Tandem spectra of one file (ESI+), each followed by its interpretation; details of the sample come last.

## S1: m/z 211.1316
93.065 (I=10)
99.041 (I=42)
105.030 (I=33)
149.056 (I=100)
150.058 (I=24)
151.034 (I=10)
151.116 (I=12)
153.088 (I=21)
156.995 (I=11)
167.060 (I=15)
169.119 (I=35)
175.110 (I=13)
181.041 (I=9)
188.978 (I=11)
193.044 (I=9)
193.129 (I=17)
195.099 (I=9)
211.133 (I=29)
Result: Precursor loses 2 H2O to 175.110. Ion formula C12H19O3+; adduct and structure open. This scan alone may not settle the call. Some main peaks are unassigned, so the spectrum may be mixed. RT 143 s.

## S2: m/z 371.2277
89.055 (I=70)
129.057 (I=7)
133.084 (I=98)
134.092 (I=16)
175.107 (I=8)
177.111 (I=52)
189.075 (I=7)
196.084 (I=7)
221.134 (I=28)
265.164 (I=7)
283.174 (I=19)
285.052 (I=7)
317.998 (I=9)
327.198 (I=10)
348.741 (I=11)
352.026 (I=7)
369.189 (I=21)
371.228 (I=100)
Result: Ion formula C16H35O9+; adduct and structure open. This scan alone may not settle the call. Some main peaks are unassigned, so the spectrum may be mixed. RT 144 s.

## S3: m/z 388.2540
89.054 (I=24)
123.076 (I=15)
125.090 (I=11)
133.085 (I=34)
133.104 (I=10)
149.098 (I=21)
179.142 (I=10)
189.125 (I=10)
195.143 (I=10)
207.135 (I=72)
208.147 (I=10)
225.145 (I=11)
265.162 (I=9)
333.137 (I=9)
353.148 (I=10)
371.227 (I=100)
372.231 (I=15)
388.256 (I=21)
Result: Precursor loses NH3 to 371.227. Likely Octaethylene glycol, OCCOCCOCCOCCOCCOCCOCCOCCO (C16H34O9, [M+NH4]+). Likely class: Organooxygen compounds. This scan alone may not settle the call. Confidence 0.85. RT 144 s.
Chance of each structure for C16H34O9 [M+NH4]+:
  Octaethylene glycol, OCCOCCOCCOCCOCCOCCOCCOCCO: 0.85
  none of these: 0.15

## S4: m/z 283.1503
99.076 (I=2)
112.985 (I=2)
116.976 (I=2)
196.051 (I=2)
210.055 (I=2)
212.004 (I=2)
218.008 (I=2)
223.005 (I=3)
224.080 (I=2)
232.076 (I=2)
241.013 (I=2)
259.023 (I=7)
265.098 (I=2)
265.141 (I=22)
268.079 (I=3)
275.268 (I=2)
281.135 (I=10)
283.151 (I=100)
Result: Best ion formula, uncertain: C13H24NaO5+. This scan alone may not settle the call. RT 145 s.

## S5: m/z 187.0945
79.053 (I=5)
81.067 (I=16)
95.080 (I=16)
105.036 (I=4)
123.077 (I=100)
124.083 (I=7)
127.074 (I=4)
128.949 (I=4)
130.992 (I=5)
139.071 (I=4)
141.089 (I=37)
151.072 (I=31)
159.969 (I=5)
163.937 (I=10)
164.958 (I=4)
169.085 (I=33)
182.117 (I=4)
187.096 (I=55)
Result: Precursor loses H2O to 169.085, 2 H2O to 151.072, CH2O2 to 141.089, CH2O2 + H2O to 123.077. Ion formula C9H15O4+; adduct and structure open. This scan alone may not settle the call. RT 145 s.

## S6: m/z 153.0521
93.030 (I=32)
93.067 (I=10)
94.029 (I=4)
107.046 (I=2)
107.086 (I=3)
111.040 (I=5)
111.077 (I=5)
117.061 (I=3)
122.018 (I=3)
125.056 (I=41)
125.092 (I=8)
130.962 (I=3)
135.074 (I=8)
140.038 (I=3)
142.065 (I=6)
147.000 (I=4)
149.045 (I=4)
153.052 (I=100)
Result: Precursor loses C2H4O2 to 93.030. Fragment formulas: 125.056 C5H10NaO2+, 111.040 C4H8NaO2+, 107.046 C5H8NaO+, 93.030 C4H6NaO+. Best ion formula, uncertain: C6H10NaO3+. Confidence 0.52. RT 146 s.

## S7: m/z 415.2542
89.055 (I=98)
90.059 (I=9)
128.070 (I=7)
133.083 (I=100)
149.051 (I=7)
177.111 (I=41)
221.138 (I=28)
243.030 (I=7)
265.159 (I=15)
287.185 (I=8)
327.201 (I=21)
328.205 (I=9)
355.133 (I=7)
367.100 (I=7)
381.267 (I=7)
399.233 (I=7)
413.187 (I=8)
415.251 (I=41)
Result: Main product ions: 327.201 C14H31O8+, 287.185 C15H27O5+, 221.138 C10H21O5+, 177.111 C8H17O4+. Ion formula C18H39O10+; adduct and structure open. Some main peaks are unassigned, so the spectrum may be mixed. RT 148 s.

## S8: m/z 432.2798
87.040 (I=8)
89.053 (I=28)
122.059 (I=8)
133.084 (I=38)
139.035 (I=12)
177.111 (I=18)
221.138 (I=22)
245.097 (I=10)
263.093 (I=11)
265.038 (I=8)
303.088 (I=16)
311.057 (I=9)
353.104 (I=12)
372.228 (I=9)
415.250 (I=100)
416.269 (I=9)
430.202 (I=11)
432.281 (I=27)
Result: Precursor loses NH3 to 415.250. Best ion formula, uncertain: C18H42NO10+. This ion alone may not settle the call. Confidence 0.89. RT 148 s.

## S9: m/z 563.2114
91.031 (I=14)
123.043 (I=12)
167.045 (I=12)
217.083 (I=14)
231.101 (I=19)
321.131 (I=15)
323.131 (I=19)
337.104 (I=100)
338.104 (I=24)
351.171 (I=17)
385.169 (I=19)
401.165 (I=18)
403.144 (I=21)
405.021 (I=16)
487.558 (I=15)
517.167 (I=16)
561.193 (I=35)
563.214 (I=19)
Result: Precursor loses C2H6O to 517.167. Best ion formula, uncertain: C28H35O12+. This scan alone may not settle the call. Confidence 0.81. RT 150 s.

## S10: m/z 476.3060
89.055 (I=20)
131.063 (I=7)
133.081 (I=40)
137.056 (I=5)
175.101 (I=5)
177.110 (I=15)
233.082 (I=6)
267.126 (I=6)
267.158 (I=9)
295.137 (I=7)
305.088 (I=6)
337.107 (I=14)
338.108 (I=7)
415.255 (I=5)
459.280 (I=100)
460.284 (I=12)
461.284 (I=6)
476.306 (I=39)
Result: Precursor loses NH3 to 459.280. Likely decaethylene glycol, OCCOCCOCCOCCOCCOCCOCCOCCOCCOCCO (C20H42O11, [M+NH4]+). This scan alone may not settle the call. Confidence 0.79. RT 151 s.
Chance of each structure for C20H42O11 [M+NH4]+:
  decaethylene glycol, OCCOCCOCCOCCOCCOCCOCCOCCOCCOCCO: 0.79
  COC(COCCOCCOCCOCCOCCOCCOCCOCCO)OC: 0.03
  none of these: 0.18

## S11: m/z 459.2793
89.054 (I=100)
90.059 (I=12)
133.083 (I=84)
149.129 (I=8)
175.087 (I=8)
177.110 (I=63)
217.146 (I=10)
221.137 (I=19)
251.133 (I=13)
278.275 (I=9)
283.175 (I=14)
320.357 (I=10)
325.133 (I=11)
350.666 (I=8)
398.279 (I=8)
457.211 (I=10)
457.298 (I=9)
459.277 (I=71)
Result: Ion formula C20H43O11+; adduct and structure open. This scan alone may not settle the call. Some main peaks are unassigned, so the spectrum may be mixed. RT 152 s.

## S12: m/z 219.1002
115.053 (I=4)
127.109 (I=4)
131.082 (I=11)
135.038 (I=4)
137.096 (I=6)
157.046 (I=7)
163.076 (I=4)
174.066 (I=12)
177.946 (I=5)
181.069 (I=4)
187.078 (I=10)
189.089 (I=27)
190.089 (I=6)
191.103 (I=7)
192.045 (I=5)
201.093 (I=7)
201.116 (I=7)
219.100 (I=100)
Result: Precursor loses CO to 191.103, CH2O to 189.089. Ion formula C13H15O3+; adduct and structure open. This scan alone may not settle the call. RT 152 s.

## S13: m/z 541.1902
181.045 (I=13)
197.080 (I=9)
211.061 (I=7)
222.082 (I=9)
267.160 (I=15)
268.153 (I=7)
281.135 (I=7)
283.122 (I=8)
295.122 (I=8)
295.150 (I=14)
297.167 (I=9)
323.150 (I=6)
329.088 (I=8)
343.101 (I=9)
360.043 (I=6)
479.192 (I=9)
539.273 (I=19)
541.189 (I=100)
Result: Best ion formula, uncertain: C23H34NaO13+. This ion alone may not settle the call. Confidence 0.70. RT 154 s.

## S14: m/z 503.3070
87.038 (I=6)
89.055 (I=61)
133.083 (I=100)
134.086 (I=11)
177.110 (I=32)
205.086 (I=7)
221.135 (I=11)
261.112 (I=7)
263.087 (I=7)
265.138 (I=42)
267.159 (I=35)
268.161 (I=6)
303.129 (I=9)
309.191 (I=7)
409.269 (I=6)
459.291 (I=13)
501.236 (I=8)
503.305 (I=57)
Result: Assigned ions: 309.191 C14H29O7+, 303.129 C10H23O10+, 267.159 C15H23O4+, 261.112 C15H17O4+, 205.086 C12H13O3+, 177.110 C8H17O4+. Best ion formula, uncertain: C22H47O12+. Some main peaks are unassigned, so the spectrum may be mixed. RT 154 s.

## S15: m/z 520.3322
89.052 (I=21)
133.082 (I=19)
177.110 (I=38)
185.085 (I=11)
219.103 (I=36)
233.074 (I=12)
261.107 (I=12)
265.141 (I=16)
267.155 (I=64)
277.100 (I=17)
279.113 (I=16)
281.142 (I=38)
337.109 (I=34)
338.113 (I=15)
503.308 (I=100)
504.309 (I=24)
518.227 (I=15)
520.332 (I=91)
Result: Best ion formula, uncertain: C22H50NO12+. This scan alone may not settle the call. RT 154 s.

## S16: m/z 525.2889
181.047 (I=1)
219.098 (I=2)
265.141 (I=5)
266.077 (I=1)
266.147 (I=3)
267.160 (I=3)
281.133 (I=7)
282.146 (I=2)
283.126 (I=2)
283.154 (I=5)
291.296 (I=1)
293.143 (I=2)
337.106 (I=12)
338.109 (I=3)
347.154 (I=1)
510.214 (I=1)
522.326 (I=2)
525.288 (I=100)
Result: Likely undecaethylene glycol, OCCOCCOCCOCCOCCOCCOCCOCCOCCOCCOCCO (C22H46O12, [M+Na]+). This ion alone may not settle the call. Confidence 0.75. RT 155 s.

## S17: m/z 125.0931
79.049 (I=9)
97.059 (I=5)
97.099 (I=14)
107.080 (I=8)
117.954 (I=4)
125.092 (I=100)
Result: Precursor loses CO to 97.099. Best ion formula, uncertain: C6H14NaO+. This scan alone may not settle the call. RT 155 s.

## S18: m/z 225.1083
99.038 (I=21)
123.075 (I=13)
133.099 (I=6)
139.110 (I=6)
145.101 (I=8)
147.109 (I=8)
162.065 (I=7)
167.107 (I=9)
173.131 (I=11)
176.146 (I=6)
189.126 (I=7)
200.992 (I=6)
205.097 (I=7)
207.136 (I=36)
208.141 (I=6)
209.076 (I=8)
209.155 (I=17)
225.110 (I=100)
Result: Unassigned. RT 155 s.

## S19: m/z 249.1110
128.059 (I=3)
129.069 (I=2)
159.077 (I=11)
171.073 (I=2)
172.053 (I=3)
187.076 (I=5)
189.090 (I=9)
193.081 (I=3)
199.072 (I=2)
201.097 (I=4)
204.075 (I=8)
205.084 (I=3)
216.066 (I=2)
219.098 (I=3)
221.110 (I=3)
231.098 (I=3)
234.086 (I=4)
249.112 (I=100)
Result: Precursor loses CH2O to 219.098, C2H4O2 to 189.090. Ion formula C14H17O4+; adduct and structure open. This scan alone may not settle the call. RT 157 s.

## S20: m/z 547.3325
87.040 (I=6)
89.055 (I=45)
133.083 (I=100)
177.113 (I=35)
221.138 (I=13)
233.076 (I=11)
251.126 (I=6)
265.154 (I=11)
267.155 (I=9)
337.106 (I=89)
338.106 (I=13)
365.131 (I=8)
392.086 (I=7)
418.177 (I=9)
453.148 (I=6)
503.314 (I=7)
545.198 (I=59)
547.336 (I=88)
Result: Assigned ions: 365.131 C11H25O13+, 267.155 C15H23O4+, 251.126 C14H19O4+, 221.138 C10H21O5+, 177.113 C8H17O4+. Ion formula C24H51O13+; adduct and structure open. Some main peaks are unassigned, so the spectrum may be mixed. RT 157 s.

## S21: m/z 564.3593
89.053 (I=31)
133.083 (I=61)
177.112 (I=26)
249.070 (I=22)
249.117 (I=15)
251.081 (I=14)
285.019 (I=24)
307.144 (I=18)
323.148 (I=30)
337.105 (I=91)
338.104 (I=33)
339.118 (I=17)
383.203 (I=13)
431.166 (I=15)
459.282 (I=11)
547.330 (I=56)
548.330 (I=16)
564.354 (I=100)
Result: Precursor loses NH3 to 547.330. Ion formula C24H54NO13+; adduct and structure open. This scan alone may not settle the call. RT 157 s.

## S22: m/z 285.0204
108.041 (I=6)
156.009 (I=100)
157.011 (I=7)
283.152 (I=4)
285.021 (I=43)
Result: [M+H]+ of C10H9ClN4O2S; best candidate, uncertain: Sulfaclozine, Nc1ccc(S(=O)(=O)Nc2cncc(Cl)n2)cc1. Likely class: Benzene and substituted derivatives. This scan alone may not settle the call. Confidence 0.52. RT 157 s.
Chance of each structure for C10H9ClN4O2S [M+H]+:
  Sulfaclozine, Nc1ccc(S(=O)(=O)Nc2cncc(Cl)n2)cc1: 0.52
  Sulfachloropyridazine, Nc1ccc(S(=O)(=O)Nc2ccc(Cl)nn2)cc1: 0.32
  sulfachlorpyrazine, Nc1ccc(S(=O)(=O)Nc2cnc(Cl)cn2)cc1: 0.04
  none of these: 0.12

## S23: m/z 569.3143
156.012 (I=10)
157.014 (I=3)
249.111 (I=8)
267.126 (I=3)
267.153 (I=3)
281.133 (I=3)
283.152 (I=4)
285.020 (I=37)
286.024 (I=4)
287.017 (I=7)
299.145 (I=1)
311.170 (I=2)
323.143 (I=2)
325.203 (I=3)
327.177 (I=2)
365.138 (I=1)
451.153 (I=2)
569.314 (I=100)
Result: Likely dodecaethylene glycol, OCCOCCOCCOCCOCCOCCOCCOCCOCCOCCOCCOCCO (C24H50O13, [M+Na]+). This ion alone may not settle the call. Confidence 0.76. RT 158 s.

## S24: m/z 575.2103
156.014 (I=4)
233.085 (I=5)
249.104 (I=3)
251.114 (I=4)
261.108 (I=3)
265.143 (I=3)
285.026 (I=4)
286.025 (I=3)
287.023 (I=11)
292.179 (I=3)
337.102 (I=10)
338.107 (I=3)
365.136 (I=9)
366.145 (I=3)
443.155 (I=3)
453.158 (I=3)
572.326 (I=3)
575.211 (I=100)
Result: Best ion formula, uncertain: C27H36NaO12+. This scan alone may not settle the call. Confidence 0.71. RT 158 s.

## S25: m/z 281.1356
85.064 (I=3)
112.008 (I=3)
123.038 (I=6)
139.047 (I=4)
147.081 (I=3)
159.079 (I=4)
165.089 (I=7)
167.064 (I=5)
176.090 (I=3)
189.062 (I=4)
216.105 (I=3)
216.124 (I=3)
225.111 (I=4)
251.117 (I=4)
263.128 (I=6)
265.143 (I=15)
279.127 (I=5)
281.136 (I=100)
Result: Best ion formula, uncertain: C15H21O5+. This scan alone may not settle the call. RT 158 s.

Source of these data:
Organism: Homo sapiens
MS platform: maXis
Sample: material: skin; clinical group: healthy
Dataset: DrugMetabolism
Tags: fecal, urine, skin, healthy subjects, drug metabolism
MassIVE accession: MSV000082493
